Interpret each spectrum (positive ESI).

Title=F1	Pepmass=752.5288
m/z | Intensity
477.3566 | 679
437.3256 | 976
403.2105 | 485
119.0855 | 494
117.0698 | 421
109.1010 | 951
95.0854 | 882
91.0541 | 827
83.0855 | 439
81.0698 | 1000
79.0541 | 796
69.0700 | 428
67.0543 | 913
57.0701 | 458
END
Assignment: Low-mass fragments fit 119.0855 C9H11+, 117.0698 C9H9+, 109.1010 C8H13+, 95.0854 C7H11+, 91.0541 C7H7+, 83.0855 C6H11+, 81.0698 C6H9+, 79.0541 C6H7+, 69.0700 C5H9+, 67.0543 C5H7+, 57.0701 C4H9+. Ranked ion formulas (unconfirmed): C42H74NO10+ (score 0.46, explains 100%). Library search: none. CE 27.5.

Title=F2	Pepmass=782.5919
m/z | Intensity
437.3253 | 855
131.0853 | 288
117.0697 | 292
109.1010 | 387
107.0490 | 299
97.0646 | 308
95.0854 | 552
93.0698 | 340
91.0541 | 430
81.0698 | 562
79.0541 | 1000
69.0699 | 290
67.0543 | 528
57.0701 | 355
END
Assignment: Low-mass fragments fit 131.0853 C10H11+, 117.0697 C9H9+, 109.1010 C8H13+, 107.0490 C7H7O+, 97.0646 C6H9O+, 95.0854 C7H11+, 93.0698 C7H9+, 91.0541 C7H7+, 81.0698 C6H9+, 79.0541 C6H7+, 69.0699 C5H9+, 67.0543 C5H7+, 57.0701 C4H9+. Formula: undetermined. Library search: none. CE 27.5.

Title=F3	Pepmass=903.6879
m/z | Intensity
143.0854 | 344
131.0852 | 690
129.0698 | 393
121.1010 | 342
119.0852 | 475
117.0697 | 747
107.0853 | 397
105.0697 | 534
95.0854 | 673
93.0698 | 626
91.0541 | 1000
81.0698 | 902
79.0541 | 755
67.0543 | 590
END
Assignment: Low-mass fragments fit 143.0854 C11H11+, 131.0852 C10H11+, 129.0698 C10H9+, 119.0852 C9H11+, 117.0697 C9H9+, 107.0853 C8H11+, 105.0697 C8H9+, 95.0854 C7H11+, 93.0698 C7H9+, 91.0541 C7H7+, 81.0698 C6H9+, 79.0541 C6H7+, 67.0543 C5H7+. Formula: undetermined. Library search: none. CE 27.5.

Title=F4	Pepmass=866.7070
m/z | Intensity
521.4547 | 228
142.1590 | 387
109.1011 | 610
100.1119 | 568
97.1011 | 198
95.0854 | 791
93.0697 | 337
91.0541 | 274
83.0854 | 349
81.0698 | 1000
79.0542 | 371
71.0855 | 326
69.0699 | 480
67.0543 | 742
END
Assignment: Low-mass fragments fit 142.1590 C9H20N+, 109.1011 C8H13+, 100.1119 C6H14N+, 97.1011 C7H13+, 95.0854 C7H11+, 93.0697 C7H9+, 91.0541 C7H7+, 83.0854 C6H11+, 81.0698 C6H9+, 79.0542 C6H7+, 71.0855 C5H11+, 69.0699 C5H9+, 67.0543 C5H7+. Formula: undetermined. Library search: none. CE 27.5.

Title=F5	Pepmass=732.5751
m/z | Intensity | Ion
439.3416 | 262 | C26H47O5+
435.3103 | 1000 | C26H43O5+
411.3111 | 260 | C24H43O5+
383.2800 | 422 | 
121.1010 | 229 | 
109.1011 | 688 | C8H13+
99.0439 | 234 | C5H7O2+
95.0854 | 726 | C7H11+
93.0698 | 376 | C7H9+
81.0698 | 894 | C6H9+
79.0541 | 385 | C6H7+
71.0491 | 457 | C4H7O+
67.0543 | 773 | C5H7+
57.0701 | 247 | C4H9+
END
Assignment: Best ion formula, uncertain: C42H79NNaO7+. Another ion of the same compound would help confirm this. CE 27.5.

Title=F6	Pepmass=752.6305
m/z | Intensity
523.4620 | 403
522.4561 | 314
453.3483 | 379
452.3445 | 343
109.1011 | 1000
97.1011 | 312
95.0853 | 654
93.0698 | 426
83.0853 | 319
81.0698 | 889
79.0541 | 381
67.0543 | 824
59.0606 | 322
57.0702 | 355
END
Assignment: Best ion formula, uncertain: C45H84NO7+. CE 27.5.

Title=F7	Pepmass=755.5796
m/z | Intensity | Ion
755.5724 | 353 | C45H80NaO7+ (precursor)
235.1303 | 409 | C12H20NaO3+
119.0855 | 271 | C9H11+
109.1010 | 823 | C8H13+
95.0855 | 833 | C7H11+
93.0699 | 407 | C7H9+
91.0542 | 418 | C7H7+
83.0854 | 406 | C6H11+
81.0697 | 908 | C6H9+
79.0541 | 433 | C6H7+
71.0855 | 311 | C5H11+
69.0701 | 291 | C5H9+
67.0543 | 1000 | C5H7+
57.0701 | 451 | C4H9+
END
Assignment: Best ion formula, uncertain: C45H80NaO7+. CE 27.5.

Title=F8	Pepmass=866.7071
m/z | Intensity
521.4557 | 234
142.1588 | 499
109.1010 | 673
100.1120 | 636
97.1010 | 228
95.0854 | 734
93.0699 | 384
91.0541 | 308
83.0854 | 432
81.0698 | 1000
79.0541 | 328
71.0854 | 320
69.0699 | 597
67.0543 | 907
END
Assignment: Low-mass fragments fit 142.1588 C9H20N+, 109.1010 C8H13+, 100.1120 C6H14N+, 97.1010 C7H13+, 95.0854 C7H11+, 93.0699 C7H9+, 91.0541 C7H7+, 83.0854 C6H11+, 81.0698 C6H9+, 79.0541 C6H7+, 71.0854 C5H11+, 69.0699 C5H9+, 67.0543 C5H7+. Formula: undetermined. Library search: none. CE 27.5.
